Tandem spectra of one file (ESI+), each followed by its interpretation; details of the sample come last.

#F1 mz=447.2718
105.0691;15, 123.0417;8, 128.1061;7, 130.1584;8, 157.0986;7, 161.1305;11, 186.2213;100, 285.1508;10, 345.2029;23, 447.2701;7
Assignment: Tentative composition C24H40NaO6+. This scan alone may not settle the call. Some main peaks are unassigned, so the spectrum may be mixed. RT = 10.8 min

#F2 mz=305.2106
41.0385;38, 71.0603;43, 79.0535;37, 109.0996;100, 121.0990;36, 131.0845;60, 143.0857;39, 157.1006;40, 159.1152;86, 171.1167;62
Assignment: C19H29O3+; most likely C19H28O3 as [M+H]+. No structure assigned. Some main peaks are unassigned, so the spectrum may be mixed. RT = 10.8 min

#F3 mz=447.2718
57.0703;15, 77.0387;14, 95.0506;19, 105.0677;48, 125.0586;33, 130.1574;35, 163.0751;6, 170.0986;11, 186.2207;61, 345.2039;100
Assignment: Tentative composition C24H40NaO6+. RT = 10.8 min

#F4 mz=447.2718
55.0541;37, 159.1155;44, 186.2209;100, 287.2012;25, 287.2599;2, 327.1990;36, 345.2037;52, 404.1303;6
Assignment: Tentative composition C24H40NaO6+. This scan alone may not settle the call. RT = 10.8 min

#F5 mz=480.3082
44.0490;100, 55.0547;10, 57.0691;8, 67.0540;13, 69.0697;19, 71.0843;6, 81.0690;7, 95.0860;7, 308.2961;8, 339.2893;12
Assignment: Tentatively the lipid LPE 18:1 (C23H46NO7P, [M+H]+). RT = 10.9 min

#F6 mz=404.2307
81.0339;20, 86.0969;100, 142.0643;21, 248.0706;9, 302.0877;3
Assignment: By mass alone: 142.0643 C10H8N+, 81.0339 C5H5O+. RT = 10.9 min

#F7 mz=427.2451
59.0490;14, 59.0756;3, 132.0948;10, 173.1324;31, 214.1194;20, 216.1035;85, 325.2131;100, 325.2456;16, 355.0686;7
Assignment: Tentative composition C24H36NaO5+. RT = 11.0 min

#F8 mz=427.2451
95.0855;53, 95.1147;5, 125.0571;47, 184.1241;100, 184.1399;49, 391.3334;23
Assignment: Tentative composition C24H36NaO5+. This scan alone may not settle the call. RT = 11.0 min

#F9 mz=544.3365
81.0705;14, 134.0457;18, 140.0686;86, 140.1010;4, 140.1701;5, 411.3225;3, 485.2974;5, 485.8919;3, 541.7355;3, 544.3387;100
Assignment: Composition C26H52NNaO7P+; not identified further. This scan alone may not settle the call. RT = 11.0 min

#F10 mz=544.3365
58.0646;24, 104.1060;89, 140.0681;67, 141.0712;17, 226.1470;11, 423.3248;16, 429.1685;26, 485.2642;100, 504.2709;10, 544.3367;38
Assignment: C26H52NNaO7P+; most likely C26H52NO7P as [M+Na]+. No structure assigned. Class: Glycerophospholipids. RT = 11.1 min

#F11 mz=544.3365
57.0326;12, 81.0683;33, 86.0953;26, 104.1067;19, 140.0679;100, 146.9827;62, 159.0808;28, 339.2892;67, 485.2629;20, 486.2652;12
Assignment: Composition C26H52NNaO7P+; not identified further. Class: Glycerophospholipids. RT = 11.1 min

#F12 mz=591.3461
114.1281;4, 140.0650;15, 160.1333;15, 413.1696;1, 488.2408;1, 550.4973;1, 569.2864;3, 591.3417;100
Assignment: Tentative formulas, best first: C32H51N2O6S+ (54% of fragment height). By mass alone: 160.1333 C8H18NO2+. RT = 11.1 min

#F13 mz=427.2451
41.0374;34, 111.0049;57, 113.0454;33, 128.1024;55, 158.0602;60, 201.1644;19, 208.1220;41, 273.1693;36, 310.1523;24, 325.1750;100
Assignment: Tentative composition C24H36NaO5+. This scan alone may not settle the call. RT = 11.1 min

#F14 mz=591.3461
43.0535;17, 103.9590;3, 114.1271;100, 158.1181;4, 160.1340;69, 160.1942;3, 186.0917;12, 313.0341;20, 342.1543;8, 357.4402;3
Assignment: By mass alone: 114.1271 C7H16N+, 43.0535 C3H7+. RT = 11.1 min

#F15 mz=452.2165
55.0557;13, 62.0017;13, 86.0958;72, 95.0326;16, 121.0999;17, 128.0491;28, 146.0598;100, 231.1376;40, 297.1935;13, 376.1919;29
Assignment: By mass alone: 128.0491 C9H6N+, 86.0958 C5H12N+. Often a marker: 86.0958 (leucine or isoleucine immonium); isomers are possible. RT = 11.3 min

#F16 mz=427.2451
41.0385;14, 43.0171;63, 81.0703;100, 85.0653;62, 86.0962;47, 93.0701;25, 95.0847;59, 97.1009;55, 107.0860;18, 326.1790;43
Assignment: By mass alone: 97.1009 C7H13+, 95.0847 C7H11+, 81.0703 C6H9+. RT = 11.3 min

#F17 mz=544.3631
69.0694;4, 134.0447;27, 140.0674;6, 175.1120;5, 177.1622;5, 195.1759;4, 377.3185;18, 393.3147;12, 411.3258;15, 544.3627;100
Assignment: Tentative composition C32H50NO6+. RT = 11.3 min

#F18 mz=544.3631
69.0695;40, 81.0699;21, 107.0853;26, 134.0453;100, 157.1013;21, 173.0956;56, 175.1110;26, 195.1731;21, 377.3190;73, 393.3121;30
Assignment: C32H50NO6+; most likely C32H49NO6 as [M+H]+. No structure assigned. RT = 11.3 min

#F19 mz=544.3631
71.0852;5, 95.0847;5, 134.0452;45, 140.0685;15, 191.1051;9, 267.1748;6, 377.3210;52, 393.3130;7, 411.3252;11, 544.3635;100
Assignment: Tentative composition C32H50NO6+. RT = 11.4 min

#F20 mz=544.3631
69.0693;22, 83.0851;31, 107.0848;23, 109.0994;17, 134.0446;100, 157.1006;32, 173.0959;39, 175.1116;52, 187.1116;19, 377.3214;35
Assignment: Tentative composition C32H50NO6+. RT = 11.4 min

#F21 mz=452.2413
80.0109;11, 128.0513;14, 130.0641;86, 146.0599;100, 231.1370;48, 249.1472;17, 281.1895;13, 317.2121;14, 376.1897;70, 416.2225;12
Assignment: Tentative composition C27H34NO5+. This scan alone may not settle the call. RT = 11.4 min

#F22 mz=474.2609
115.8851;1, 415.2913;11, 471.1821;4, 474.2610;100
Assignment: Composition C28H37NNaO4+; not identified further. Another ion of the same compound would help confirm this. RT = 11.4 min

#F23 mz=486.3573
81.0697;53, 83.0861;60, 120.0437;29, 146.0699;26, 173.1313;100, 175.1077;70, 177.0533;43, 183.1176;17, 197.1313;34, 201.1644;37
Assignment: Tentative composition C30H48NO4+. RT = 11.4 min

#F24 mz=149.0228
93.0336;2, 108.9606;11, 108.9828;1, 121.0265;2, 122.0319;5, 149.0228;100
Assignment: Tentative composition C8H5O3+. RT = 11.5 min

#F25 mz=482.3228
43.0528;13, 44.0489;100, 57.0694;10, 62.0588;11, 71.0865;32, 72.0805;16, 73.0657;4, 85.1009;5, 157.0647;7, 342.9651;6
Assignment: Likely the lipid LPE 18:0 (C23H48NO7P, [M+H]+). RT = 11.5 min

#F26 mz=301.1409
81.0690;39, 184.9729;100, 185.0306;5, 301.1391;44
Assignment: Tentative composition C16H22NaO4+. This scan alone may not settle the call. RT = 11.6 min

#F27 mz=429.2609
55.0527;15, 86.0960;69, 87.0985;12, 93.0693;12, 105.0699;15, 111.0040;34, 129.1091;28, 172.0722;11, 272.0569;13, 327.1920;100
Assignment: By mass alone: 105.0699 C8H9+, 93.0693 C7H9+, 86.0960 C5H12N+. Often a marker: 86.0960 (leucine or isoleucine immonium); isomers are possible. RT = 11.6 min

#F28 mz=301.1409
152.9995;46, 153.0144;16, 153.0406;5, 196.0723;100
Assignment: C16H22NaO4+; most likely C16H22O4 as [M+Na]+. No structure assigned. This scan alone may not settle the call. RT = 11.6 min.
Ranked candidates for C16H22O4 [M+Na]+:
Dibutyl phthalate, CCCCOC(=O)c1ccccc1C(=O)OCCCC, p=34%
other, p=66%

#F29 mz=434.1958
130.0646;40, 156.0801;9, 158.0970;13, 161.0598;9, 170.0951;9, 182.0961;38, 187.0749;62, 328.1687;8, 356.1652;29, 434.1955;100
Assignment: Tentative composition C26H28NO5+. RT = 11.7 min

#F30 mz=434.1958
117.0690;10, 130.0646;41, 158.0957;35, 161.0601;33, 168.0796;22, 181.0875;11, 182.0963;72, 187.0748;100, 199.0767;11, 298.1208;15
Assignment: Tentative composition C26H28NO5+. This scan alone may not settle the call. RT = 11.7 min

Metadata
Source: Aspergillus section Flavi
Acquired on: Agilent Quadrupole Time-of-Flight LC/MS
Study design: Twenty-eight Aspergillus section Flavi species, one representative strain each, were grown on CYA agar and extracted to compare their secondary metabolite profiles. LC-MS/MS with molecular networking and in-house dereplication was used to map chemodiversity against taxonomy.
Sample: time: 7 days; extract: isopropanol:ethyl acetate (1:3) with 1% formic acid; material: agar culture plugs; medium: Czapek yeast agar (CYA)
Title: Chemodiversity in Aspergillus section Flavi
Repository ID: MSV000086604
